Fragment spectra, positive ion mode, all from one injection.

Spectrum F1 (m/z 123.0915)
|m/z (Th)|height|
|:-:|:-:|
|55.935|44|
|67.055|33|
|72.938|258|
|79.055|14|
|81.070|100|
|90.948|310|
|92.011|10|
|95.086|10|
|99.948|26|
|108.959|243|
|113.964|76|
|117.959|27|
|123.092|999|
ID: Likely inorganic or metal-containing ion. This scan alone may not settle the call. Retention time: 37.7 min.

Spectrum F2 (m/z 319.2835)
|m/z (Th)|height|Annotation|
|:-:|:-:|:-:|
|55.019|112|C3H3O+|
|57.071|271|C4H9+|
|67.055|235|C5H7+|
|71.086|247|C5H11+|
|79.055|125|C6H7+|
|81.070|191|C6H9+|
|87.045|303|C4H7O2+|
|89.060|329||
|93.070|157|C7H9+|
|95.050|281|C6H7O+|
|95.086|150|C7H11+|
|113.060|999|C6H9O2+|
|151.097|125|C6H15O4+|
|245.227|142||
ID: Likely Triethylene Glycol Monododecyl Ether, CCCCCCCCCCCCOCCOCCOCCO or a close isomer (C18H38O4, [M+H]+). Retention time: 37.7 min.
Ranked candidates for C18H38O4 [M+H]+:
Triethylene Glycol Monododecyl Ether, CCCCCCCCCCCCOCCOCCOCCO, p=0.82
something else, p=0.18

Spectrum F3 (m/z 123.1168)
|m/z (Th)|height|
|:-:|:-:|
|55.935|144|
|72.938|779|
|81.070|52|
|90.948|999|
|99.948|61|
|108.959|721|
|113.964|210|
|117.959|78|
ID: Best ion formula, uncertain: C9H15+. May be an in-source fragment. Much of the strong signal is not assigned to this ion. Retention time: 38.0 min.

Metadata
Acquired on: Q Exactive
Sample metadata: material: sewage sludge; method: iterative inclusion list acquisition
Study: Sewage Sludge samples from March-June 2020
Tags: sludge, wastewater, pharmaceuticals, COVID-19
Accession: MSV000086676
